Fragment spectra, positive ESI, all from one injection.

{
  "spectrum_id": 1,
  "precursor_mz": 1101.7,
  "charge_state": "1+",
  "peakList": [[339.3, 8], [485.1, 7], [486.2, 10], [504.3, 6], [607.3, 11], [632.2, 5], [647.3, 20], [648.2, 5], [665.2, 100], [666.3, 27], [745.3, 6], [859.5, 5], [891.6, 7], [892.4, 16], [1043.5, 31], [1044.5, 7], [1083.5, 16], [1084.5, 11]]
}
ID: [M+H]+ of C60H92N8O11; a weak lead is Aureobasidin A, CCC(C)C1NC(=O)C2CCCN2C(=O)C(Cc2ccccc2)N(C)C(=O)C(Cc2ccccc2)NC(=O)C(C(C)C)N(C)C(=O)C(C(C)CC)OC(=O)C(C(C)(C)O)N(C)C(=O)C(CC(C)C)NC(=O)C(C(C)C)N(C)C1=O or something close to it. This scan alone may not settle the call. RT = 152 s Energy setting: 35.
Possible structures for C60H92N8O11 [M+H]+ (probability): 52% Aureobasidin A, CCC(C)C1NC(=O)C2CCCN2C(=O)C(Cc2ccccc2)N(C)C(=O)C(Cc2ccccc2)NC(=O)C(C(C)C)N(C)C(=O)C(C(C)CC)OC(=O)C(C(C)(C)O)N(C)C(=O)C(CC(C)C)NC(=O)C(C(C)C)N(C)C1=O; 10% CCC(C)C1OC(=O)C(C(C)(C)O)N(C)C(=O)C(CC(C)C)NC(=O)C(C(C)C)N(C)C(=O)C(CC(C)C)NC(=O)C2CCCN2C(=O)C(Cc2ccccc2)N(C)C(=O)C(Cc2ccccc2)NC(=O)C(C(C)C)N(C)C1=O; 4% CCC(C)C1N=C(O)C2CCCN2C(=O)C(C(O)c2ccccc2)N(C)C(=O)C(Cc2ccccc2)N=C(O)C(C(C)C)N(C)C(=O)C(C(C)CC)OC(=O)C(C(C)C)N(C)C(=O)C(CC(C)C)N=C(O)C(C(C)C)N(C)C1=O; 4% CCC(C)C1NC(=O)C2CCCN2C(=O)C(Cc2ccccc2)N(C)C(=O)C(Cc2ccccc2)NC(=O)C(C(C)C)N(C)C(=O)C(C(C)CC)OC(=O)C(C(O)CC)N(C)C(=O)C(CC(C)C)NC(=O)C(C(C)C)N(C)C1=O; 3% CCC(C)C1NC(=O)C2CCCN2C(=O)C(Cc2ccccc2)N(C)C(=O)C(Cc2ccccc2)NC(=O)C(C(C)C)N(C)C(=O)C(C(C)CC)OC(=O)C(C(C)CO)N(C)C(=O)C(CC(C)C)NC(=O)C(C(C)C)N(C)C1=O; 27% none of these

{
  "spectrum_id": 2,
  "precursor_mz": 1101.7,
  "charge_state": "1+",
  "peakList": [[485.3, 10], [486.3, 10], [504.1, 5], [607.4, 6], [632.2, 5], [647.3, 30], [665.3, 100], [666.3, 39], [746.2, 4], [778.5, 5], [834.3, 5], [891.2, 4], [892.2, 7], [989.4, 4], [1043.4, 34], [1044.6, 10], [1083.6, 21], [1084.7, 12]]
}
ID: [M+H]+ of C60H92N8O11; a weak lead is Aureobasidin A, CCC(C)C1NC(=O)C2CCCN2C(=O)C(Cc2ccccc2)N(C)C(=O)C(Cc2ccccc2)NC(=O)C(C(C)C)N(C)C(=O)C(C(C)CC)OC(=O)C(C(C)(C)O)N(C)C(=O)C(CC(C)C)NC(=O)C(C(C)C)N(C)C1=O or something close to it. RT = 153 s Energy setting: 35.
Possible structures for C60H92N8O11 [M+H]+ (probability): 56% Aureobasidin A, CCC(C)C1NC(=O)C2CCCN2C(=O)C(Cc2ccccc2)N(C)C(=O)C(Cc2ccccc2)NC(=O)C(C(C)C)N(C)C(=O)C(C(C)CC)OC(=O)C(C(C)(C)O)N(C)C(=O)C(CC(C)C)NC(=O)C(C(C)C)N(C)C1=O; 44% none of these

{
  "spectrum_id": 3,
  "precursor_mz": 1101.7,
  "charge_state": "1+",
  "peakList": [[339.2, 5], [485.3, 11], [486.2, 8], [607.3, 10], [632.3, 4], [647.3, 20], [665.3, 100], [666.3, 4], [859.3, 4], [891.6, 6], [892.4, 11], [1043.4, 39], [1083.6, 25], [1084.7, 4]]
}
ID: [M+H]+ of C60H92N8O11; a weak lead is Aureobasidin A, CCC(C)C1NC(=O)C2CCCN2C(=O)C(Cc2ccccc2)N(C)C(=O)C(Cc2ccccc2)NC(=O)C(C(C)C)N(C)C(=O)C(C(C)CC)OC(=O)C(C(C)(C)O)N(C)C(=O)C(CC(C)C)NC(=O)C(C(C)C)N(C)C1=O or something close to it. This scan alone may not settle the call. RT = 155 s Energy setting: 35.
Possible structures for C60H92N8O11 [M+H]+ (probability): 52% Aureobasidin A, CCC(C)C1NC(=O)C2CCCN2C(=O)C(Cc2ccccc2)N(C)C(=O)C(Cc2ccccc2)NC(=O)C(C(C)C)N(C)C(=O)C(C(C)CC)OC(=O)C(C(C)(C)O)N(C)C(=O)C(CC(C)C)NC(=O)C(C(C)C)N(C)C1=O; 4% CCC(C)C1OC(=O)C(C(C)(C)O)N(C)C(=O)C(CC(C)C)NC(=O)C(C(C)C)N(C)C(=O)C(CC(C)C)NC(=O)C2CCCN2C(=O)C(Cc2ccccc2)N(C)C(=O)C(Cc2ccccc2)NC(=O)C(C(C)C)N(C)C1=O; 44% none of these

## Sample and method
Acquired on: LTQ-FT (Thermo Fisher Scientific)
Sample: blank injection
Study: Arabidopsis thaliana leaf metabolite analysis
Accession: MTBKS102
